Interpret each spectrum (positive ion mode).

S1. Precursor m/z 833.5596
309.278   6 = C20H37O2+, 310.283   5, 833.560   999 = C42H82NaO14+ (precursor)
Tentatively CCCCCCCCC=CCCCCCCCC(=O)OCCOCCOCCOCCOCCOCCOCCOCCOCCOCCOCCOCCO or a related isomer (C42H82O14, [M+Na]+). Another ion of the same compound would help confirm this. Estimated probability 0.57. It comes off at 504 s.

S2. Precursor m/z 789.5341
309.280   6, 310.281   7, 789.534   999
Composition C40H78NaO13+; not identified further. Another ion of the same compound would help confirm this. It comes off at 505 s.

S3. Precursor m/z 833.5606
309.278   13 = C20H37O2+, 310.284   7, 833.559   999 = C42H82NaO14+ (precursor)
Tentatively CCCCCCCCC=CCCCCCCCC(=O)OCCOCCOCCOCCOCCOCCOCCOCCOCCOCCOCCOCCO or a related isomer (C42H82O14, [M+Na]+). Another ion of the same compound would help confirm this. Estimated probability 0.57. It comes off at 506 s.

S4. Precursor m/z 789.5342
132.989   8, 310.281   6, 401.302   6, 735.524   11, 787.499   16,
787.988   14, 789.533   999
Tentative composition C40H78NaO13+. Another ion of the same compound would help confirm this. It comes off at 507 s.

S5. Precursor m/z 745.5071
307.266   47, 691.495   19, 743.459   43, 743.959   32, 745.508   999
Composition C38H74NaO12+; not identified further. Another ion of the same compound would help confirm this. It comes off at 509 s.

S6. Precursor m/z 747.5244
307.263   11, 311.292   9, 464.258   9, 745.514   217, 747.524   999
Tentative composition C38H76NaO12+. A better scan would help confirm this. It comes off at 537 s.

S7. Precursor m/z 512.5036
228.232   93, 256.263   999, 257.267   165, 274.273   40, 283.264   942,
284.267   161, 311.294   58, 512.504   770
Composition C32H66NO3+; not identified further. A better scan would help confirm this. It comes off at 554 s.

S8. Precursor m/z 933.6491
227.200   21 = C14H27O2+, 228.204   10, 933.649   999 = C48H94NaO15+ (precursor)
Tentative composition C48H94NaO15+. Estimated probability 0.60. It comes off at 581 s.
Candidates for C48H94O15 [M+Na]+, with the chance of each: CCCCCCCCCCCC(=O)OCCOCCOCCOCCOCCOCCOCCOCCOCCOCCOCCOCCOC(=O)CCCCCCCCCCC, p=0.46; not listed, p=0.54

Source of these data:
Source given for the study: Marine Sediment
Acquired on: impact
Study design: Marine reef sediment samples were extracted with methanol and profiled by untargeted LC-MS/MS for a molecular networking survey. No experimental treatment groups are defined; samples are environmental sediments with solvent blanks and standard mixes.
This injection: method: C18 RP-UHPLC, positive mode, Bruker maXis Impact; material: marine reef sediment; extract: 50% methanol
Study: SEED Sediment Samples Dec 2018
